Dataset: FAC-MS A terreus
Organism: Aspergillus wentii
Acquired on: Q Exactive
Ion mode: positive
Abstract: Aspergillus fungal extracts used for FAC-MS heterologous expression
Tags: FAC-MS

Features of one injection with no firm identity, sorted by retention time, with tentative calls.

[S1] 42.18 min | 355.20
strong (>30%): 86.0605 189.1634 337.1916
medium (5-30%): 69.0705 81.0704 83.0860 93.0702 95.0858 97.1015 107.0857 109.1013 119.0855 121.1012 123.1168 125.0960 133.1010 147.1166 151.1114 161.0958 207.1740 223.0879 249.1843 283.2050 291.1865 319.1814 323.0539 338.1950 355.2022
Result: Fragments with one fitting formula: 151.1114 C10H15O+, 147.1166 C11H15+, 133.1010 C10H13+, 125.0960 C8H13O+, 123.1168 C9H15+, 119.0855 C9H11+, 109.1013 C8H13+, 107.0857 C8H11+, 97.1015 C7H13+, 95.0858 C7H11+, 93.0702 C7H9+.

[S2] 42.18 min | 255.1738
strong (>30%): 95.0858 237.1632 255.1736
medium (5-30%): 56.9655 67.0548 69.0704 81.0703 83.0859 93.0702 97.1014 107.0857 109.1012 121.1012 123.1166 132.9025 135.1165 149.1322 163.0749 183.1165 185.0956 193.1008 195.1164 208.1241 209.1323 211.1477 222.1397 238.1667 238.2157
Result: Fragments with one fitting formula: 149.1322 C11H17+, 135.1165 C10H15+, 123.1166 C9H15+, 109.1012 C8H13+, 107.0857 C8H11+, 97.1014 C7H13+, 95.0858 C7H11+, 93.0702 C7H9+.

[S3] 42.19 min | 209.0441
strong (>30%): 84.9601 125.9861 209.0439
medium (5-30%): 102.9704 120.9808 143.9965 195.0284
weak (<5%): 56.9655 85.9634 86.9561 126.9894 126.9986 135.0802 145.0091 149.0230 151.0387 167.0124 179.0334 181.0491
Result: Likely inorganic or metal-containing ion.

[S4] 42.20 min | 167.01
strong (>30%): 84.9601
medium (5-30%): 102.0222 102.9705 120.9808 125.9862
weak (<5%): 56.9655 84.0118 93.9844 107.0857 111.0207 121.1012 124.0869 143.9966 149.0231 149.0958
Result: Likely calcium adduct ion: CaC3H8N2O2Na+.

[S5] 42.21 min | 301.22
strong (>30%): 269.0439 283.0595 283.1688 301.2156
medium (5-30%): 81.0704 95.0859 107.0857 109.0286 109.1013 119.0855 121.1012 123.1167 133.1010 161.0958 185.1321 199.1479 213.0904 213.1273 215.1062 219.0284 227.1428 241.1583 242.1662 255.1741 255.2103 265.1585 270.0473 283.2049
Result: Fragments with one fitting formula: 123.1167 C9H15+, 109.1013 C8H13+, 95.0859 C7H11+.

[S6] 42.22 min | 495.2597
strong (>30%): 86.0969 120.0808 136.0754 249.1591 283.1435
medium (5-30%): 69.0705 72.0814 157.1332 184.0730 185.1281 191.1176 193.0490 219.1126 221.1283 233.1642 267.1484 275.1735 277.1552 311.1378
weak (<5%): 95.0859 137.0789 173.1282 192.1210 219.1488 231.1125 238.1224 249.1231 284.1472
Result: Fragments with one fitting formula: 157.1332 C8H17N2O+, 136.0754 C8H10NO+, 120.0808 C8H10N+. Commonly read as 136.0754 (tyrosine immonium), 120.0808 (phenylalanine immonium), though other structures fit.

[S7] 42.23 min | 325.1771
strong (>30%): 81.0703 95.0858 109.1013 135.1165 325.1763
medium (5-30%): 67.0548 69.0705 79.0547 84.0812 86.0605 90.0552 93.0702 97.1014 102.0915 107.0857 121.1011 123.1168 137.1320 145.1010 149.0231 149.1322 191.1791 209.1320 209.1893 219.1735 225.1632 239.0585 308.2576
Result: Fragments with one fitting formula: 149.1322 C11H17+, 145.1010 C11H13+, 137.1320 C10H17+, 135.1165 C10H15+, 123.1168 C9H15+, 109.1013 C8H13+, 107.0857 C8H11+, 102.0915 C5H12NO+, 97.1014 C7H13+, 95.0858 C7H11+, 93.0702 C7H9+, 90.0552 C3H8NO2+.

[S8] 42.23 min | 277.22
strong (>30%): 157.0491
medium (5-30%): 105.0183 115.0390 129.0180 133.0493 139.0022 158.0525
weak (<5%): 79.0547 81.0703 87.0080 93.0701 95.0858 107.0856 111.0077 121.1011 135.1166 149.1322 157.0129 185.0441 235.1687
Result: No confident match or formula.

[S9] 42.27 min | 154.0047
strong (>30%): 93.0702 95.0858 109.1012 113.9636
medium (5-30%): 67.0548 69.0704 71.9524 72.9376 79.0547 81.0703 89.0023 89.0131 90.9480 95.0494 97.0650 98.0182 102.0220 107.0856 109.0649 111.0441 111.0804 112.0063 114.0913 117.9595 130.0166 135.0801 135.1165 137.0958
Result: Unassigned.

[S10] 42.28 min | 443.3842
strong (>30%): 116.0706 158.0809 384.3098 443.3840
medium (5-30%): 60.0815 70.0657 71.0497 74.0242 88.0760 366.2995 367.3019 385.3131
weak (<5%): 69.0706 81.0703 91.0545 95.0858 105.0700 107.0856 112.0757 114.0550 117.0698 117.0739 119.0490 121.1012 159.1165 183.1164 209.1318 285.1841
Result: Fragments with one fitting formula: 158.0809 C7H12NO3+, 117.0698 C9H9+, 116.0706 C5H10NO2+, 95.0858 C7H11+, 88.0760 C4H10NO+.

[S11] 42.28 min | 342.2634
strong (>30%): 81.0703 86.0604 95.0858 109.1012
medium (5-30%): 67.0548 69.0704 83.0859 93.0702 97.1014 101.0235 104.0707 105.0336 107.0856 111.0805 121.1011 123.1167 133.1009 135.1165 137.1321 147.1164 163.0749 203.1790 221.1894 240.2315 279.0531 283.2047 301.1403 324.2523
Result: Fragments with one fitting formula: 137.1321 C10H17+, 135.1165 C10H15+, 133.1009 C10H13+, 123.1167 C9H15+, 111.0805 C7H11O+, 109.1012 C8H13+, 107.0856 C8H11+, 104.0707 C4H10NO2+, 101.0235 C4H5O3+, 97.1014 C7H13+, 95.0858 C7H11+, 93.0702 C7H9+.

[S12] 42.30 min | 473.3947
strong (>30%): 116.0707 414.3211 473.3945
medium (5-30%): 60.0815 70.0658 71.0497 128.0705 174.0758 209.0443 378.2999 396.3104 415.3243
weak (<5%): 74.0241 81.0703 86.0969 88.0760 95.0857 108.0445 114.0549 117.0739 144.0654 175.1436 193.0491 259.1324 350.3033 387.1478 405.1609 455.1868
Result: Fragments with one fitting formula: 174.0758 C7H12NO4+, 144.0654 C6H10NO3+, 128.0705 C6H10NO2+, 116.0707 C5H10NO2+, 114.0549 C5H8NO2+, 108.0445 C6H6NO+, 95.0857 C7H11+, 88.0760 C4H10NO+.

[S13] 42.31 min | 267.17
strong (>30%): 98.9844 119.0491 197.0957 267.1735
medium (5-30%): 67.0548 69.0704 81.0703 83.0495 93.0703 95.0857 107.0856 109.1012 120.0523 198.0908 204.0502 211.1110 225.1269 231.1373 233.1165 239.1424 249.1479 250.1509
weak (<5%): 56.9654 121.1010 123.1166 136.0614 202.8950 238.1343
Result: Fragments with one fitting formula: 123.1166 C9H15+, 109.1012 C8H13+, 107.0856 C8H11+, 95.0857 C7H11+, 83.0495 C5H7O+.

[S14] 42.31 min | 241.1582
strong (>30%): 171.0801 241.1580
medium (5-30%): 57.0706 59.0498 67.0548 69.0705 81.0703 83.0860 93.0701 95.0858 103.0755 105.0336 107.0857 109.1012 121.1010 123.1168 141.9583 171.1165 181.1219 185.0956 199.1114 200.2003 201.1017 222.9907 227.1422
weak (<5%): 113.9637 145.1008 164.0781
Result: Fragments with one fitting formula: 171.1165 C13H15+, 145.1008 C11H13+, 123.1168 C9H15+, 109.1012 C8H13+, 107.0857 C8H11+, 95.0858 C7H11+, 93.0701 C7H9+.

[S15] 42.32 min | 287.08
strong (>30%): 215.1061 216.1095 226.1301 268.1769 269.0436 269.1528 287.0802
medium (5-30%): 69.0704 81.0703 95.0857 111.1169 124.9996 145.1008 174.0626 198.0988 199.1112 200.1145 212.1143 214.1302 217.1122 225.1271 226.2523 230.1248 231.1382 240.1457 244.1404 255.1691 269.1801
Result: Fragments with one fitting formula: 111.1169 C8H15+, 95.0857 C7H11+.

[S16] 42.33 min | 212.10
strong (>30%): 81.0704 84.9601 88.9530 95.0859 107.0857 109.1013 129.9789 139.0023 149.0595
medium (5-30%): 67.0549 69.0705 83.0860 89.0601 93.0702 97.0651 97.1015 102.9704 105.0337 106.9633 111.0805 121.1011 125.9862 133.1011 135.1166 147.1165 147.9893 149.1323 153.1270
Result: No annotation.

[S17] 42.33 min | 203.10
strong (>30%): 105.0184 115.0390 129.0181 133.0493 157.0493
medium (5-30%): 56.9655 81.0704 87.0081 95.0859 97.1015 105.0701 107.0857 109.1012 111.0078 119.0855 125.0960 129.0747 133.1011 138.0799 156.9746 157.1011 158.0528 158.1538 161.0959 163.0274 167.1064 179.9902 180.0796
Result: Unassigned.

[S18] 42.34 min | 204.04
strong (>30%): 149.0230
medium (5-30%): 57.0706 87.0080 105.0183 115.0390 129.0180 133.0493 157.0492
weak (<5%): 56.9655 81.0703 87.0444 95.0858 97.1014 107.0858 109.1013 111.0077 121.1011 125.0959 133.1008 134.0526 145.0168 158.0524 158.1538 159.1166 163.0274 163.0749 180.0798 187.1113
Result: Fragments with one fitting formula: 129.0180 C5H5O4+, 87.0080 C3H3O3+.

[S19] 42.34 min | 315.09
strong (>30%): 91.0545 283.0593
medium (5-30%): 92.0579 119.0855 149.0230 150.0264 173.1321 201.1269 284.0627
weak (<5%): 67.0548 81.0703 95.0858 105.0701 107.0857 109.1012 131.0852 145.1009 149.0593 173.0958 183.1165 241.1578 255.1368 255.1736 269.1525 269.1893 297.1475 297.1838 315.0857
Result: Fragments with one fitting formula: 173.1321 C13H17+, 119.0855 C9H11+, 91.0545 C7H7+. Commonly read as 91.0545 (benzyl or tropylium), though other structures fit.
